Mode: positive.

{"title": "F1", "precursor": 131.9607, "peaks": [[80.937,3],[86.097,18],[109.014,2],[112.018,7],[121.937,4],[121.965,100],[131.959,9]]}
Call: Reads as inorganic or metal-containing ion. This scan alone may not settle the call. Estimated probability 0.64. tR 14.2 min.

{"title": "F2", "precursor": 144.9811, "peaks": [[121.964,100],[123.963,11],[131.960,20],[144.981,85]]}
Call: Reads as inorganic or metal-containing ion. Estimated probability 0.80. tR 14.4 min.

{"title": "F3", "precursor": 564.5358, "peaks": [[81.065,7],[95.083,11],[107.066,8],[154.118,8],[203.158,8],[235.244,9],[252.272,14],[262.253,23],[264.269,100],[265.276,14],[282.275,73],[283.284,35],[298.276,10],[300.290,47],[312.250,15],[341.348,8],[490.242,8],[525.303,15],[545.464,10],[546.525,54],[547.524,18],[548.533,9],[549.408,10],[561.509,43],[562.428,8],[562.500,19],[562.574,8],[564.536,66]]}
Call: Ion C36H70NO3+, likely [M+H]+ of C36H69NO3; structure open. tR 14.0 min.

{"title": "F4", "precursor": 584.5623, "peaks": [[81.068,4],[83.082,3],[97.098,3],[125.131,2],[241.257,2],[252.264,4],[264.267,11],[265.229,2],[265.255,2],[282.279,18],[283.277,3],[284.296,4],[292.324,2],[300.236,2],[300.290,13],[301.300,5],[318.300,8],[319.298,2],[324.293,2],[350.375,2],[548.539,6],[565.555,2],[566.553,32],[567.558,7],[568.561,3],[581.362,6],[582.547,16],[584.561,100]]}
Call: Ion formula C36H74NO4+; adduct and structure open. This scan alone may not settle the call. tR 14.2 min.

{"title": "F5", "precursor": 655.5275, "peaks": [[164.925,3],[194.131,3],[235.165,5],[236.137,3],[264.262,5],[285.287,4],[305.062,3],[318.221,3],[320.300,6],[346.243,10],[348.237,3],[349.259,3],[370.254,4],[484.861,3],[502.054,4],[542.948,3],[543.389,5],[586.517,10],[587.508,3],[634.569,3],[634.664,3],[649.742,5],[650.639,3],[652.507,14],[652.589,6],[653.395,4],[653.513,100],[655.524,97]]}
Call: Ion formula probably C40H72NaO5+. This scan alone may not settle the call. tR 14.1 min.

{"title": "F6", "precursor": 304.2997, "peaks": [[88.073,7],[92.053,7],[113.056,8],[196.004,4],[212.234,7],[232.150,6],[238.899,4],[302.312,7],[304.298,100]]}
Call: Ion formula probably C21H38N+. tR 14.3 min.

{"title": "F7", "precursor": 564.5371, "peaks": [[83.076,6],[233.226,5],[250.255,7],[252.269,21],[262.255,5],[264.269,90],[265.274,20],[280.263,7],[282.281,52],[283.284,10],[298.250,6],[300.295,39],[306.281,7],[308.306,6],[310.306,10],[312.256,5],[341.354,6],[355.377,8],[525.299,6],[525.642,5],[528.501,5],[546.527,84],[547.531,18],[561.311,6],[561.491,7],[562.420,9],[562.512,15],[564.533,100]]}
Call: Ion formula probably C36H70NO3+. tR 14.0 min.

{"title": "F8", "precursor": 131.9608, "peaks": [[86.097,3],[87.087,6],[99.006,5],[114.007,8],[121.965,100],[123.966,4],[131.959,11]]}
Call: Reads as inorganic or metal-containing ion. This scan alone may not settle the call. Estimated probability 0.69. tR 14.2 min.

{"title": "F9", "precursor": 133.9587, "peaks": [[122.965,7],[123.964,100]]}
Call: Reads as inorganic or metal-containing ion. This scan alone may not settle the call. Estimated probability 0.55. tR 14.0 min.

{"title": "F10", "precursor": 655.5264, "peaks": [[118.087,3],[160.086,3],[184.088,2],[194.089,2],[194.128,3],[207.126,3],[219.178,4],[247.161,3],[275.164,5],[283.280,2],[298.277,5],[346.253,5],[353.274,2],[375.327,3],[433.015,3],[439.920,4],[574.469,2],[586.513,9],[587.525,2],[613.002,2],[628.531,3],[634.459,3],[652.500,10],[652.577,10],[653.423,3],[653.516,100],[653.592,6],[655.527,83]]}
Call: Ion formula probably C40H72NaO5+. This scan alone may not settle the call. tR 14.1 min.

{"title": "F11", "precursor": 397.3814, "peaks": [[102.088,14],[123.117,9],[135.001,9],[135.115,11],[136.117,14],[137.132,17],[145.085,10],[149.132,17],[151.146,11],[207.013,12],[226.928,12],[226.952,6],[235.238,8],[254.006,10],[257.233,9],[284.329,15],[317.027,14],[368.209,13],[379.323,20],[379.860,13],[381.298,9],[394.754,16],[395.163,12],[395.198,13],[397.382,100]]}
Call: Ion formula probably C29H49+. This scan alone may not settle the call. Much of the strong signal is not assigned to this ion. tR 14.1 min.

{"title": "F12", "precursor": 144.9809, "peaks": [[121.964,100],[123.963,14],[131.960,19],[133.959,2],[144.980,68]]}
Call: Reads as inorganic or metal-containing ion. Estimated probability 0.80. tR 14.1 min.

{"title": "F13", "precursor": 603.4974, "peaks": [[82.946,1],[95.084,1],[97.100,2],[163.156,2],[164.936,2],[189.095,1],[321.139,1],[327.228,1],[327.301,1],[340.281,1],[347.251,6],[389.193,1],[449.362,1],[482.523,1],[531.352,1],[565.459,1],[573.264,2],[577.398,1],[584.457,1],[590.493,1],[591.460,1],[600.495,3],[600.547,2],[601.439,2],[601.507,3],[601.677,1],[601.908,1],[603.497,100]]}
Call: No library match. Formula: undetermined. Small ions: 163.156 C6H19N4O+, 97.100 C7H13+. tR 14.2 min.

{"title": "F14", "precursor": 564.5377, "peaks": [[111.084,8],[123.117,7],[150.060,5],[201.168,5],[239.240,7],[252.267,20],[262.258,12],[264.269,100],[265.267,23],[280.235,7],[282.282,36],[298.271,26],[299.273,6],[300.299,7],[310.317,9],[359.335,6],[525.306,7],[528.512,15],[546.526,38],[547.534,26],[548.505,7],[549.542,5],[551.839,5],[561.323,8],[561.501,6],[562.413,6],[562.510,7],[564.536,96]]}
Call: Ion formula probably C36H70NO3+. This scan alone may not settle the call. tR 14.0 min.

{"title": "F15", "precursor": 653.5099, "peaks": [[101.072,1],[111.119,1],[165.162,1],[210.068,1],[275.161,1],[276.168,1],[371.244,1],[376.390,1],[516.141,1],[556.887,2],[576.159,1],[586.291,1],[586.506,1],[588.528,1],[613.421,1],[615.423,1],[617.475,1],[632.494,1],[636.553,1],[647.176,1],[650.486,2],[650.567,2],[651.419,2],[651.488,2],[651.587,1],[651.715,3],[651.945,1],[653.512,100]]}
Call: Ion formula probably C40H70NaO5+. This ion alone may not settle the call. tR 14.3 min.

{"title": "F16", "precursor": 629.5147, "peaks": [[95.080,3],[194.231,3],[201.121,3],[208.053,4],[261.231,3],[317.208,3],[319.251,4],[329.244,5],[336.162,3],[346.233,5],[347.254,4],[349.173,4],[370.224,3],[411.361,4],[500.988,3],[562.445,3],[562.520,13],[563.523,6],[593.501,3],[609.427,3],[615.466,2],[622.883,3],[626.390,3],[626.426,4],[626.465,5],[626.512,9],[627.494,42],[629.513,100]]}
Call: Ion formula probably C40H69O5+. tR 14.2 min.

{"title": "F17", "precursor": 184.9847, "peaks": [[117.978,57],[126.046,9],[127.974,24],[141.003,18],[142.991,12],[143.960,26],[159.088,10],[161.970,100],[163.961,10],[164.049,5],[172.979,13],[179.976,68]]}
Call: Reads as inorganic or metal-containing ion. Estimated probability 0.80. tR 14.3 min.

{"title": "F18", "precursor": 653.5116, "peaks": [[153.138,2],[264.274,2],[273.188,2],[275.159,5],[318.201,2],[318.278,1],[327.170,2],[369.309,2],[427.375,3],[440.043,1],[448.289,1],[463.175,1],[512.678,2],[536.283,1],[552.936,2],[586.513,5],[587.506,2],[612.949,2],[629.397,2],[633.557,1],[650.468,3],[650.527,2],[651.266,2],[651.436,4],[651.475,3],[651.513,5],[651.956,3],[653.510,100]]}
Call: Ion formula probably C40H70NaO5+. This ion alone may not settle the call. tR 14.3 min.

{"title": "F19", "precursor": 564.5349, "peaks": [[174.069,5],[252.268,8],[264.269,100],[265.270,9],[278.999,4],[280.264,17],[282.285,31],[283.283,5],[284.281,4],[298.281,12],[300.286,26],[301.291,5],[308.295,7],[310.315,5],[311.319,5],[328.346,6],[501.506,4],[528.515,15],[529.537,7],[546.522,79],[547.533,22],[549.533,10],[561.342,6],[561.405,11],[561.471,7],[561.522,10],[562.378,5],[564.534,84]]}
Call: Ion formula C36H70NO3+; adduct and structure open. tR 14.0 min.

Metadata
Source: Mus musculus
Mass spectrometer: maXis
Preparation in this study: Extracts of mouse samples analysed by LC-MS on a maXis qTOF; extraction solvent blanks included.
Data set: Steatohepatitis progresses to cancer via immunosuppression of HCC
